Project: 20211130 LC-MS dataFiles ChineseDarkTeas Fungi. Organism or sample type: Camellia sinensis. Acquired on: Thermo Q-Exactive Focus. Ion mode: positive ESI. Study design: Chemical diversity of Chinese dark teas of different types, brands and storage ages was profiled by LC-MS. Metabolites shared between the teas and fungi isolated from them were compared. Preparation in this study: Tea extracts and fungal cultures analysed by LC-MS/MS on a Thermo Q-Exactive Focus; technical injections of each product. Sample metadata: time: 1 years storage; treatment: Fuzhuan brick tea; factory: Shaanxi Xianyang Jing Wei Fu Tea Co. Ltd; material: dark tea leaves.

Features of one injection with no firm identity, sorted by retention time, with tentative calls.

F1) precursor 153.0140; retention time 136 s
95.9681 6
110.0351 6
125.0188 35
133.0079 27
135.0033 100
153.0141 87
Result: Losses from the precursor: H2O to 135.0033, HF to 133.0079, CO to 125.0188. Formula: undetermined. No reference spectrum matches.

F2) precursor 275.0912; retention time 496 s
62.9873 6
84.9597 8
88.9960 6
123.0442 17 C7H7O2+
139.0392 100 C7H7O3+
149.0603 9 C9H9O2+
234.8790 7
259.9516 7
275.0922 11 C15H15O5+ (precursor)
Result: Ion C15H15O5+, likely [M+H]+ of C15H14O5; structure open.
Possible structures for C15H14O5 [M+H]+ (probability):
- Luteoliflavan, Oc1cc(O)c2c(c1)OC(c1ccc(O)c(O)c1)CC2 0.13
- Afzelechin, Oc1ccc(C2Oc3cc(O)cc(O)c3CC2O)cc1 0.03
- other 0.84

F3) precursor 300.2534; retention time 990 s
114.0919 30 C6H12NO+
132.1017 33 C6H14NO2+
149.9636 28
251.1510 27
300.2552 100 C17H34NO3+ (precursor)
Result: Ion C17H34NO3+, likely [M+H]+ of C17H33NO3; structure open.
Possible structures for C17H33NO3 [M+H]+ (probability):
- 6-(undecanoylamino)hexanoic acid, CCCCCCCCCCC(=O)NCCCCCC(=O)O 0.36
- other 0.64

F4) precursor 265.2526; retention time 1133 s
50.0661 4
55.0547 25 C4H7+
67.0544 8 C5H7+
69.0702 21 C5H9+
79.0541 6 C6H7+
81.0701 17 C6H9+
83.0855 8 C6H11+
93.0699 5 C7H9+
95.0854 15 C7H11+
100.1003 4
106.0743 4
121.1014 5 C9H13+
200.8759 4
247.2420 29 C18H31+
265.2528 100 C18H33O+ (precursor)
Result: Tentative composition C18H33O+. This spectrum alone may not be enough to confirm it.
